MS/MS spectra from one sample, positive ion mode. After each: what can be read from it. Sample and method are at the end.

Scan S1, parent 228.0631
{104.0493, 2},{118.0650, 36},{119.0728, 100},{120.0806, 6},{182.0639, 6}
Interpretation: By mass alone: 120.0806 C8H10N+, 118.0650 C8H8N+. Formula candidates: C11H11NNaO3+, score 0.14; C11H9F3NO+, score 0.12. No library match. It comes off at 1.6 min.

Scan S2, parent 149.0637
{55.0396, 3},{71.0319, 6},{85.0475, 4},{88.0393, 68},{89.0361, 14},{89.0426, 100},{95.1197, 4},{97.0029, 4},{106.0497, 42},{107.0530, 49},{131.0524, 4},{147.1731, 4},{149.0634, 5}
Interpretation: Losses from the precursor: C2H2O to 107.0530, C2H4O2 to 89.0426. Formula: undetermined. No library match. It comes off at 1.6 min.

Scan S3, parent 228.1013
{104.0494, 2},{118.0651, 35} (C8H8N+),{119.0728, 100} (C8H9N+•),{120.0806, 6} (C8H10N+),{182.0639, 3},{228.1013, 24} (precursor)
Interpretation: Ion formula probably C14H14NO2+. Confidence 0.89. It comes off at 1.6 min.

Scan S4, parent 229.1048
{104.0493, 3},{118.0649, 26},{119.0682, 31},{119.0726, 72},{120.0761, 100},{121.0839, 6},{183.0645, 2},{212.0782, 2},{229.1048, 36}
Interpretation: Ion formula probably C14H14NO2+. What was isolated is the M+1 isotope of that ion. It comes off at 1.6 min.

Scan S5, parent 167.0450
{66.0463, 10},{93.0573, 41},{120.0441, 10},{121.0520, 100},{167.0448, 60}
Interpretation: Likely formula C7H6N2O3 ([M+H]+, ion C7H7N2O3+). It comes off at 1.6 min.

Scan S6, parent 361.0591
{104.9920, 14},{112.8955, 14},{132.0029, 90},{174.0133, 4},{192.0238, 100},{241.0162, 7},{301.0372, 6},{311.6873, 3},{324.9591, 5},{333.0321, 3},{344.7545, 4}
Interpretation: Formula candidates: C14H17O9S+, score 0.50. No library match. It comes off at 1.6 min.

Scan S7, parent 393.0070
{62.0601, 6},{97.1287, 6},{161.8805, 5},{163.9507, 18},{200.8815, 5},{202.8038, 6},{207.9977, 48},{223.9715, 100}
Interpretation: Reads as inorganic or metal-containing ion. Confidence 0.65. It comes off at 1.6 min.

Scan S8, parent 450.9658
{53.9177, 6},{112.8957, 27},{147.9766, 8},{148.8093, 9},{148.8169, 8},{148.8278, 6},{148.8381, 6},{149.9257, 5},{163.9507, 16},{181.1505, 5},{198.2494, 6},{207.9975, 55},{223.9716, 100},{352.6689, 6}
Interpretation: Reads as inorganic or metal-containing ion. Confidence 0.65. It comes off at 1.6 min.

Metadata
Instrument: Thermo Fusion
Method: positive ion mode
Run type: standard
Material: metabolite standards
Title: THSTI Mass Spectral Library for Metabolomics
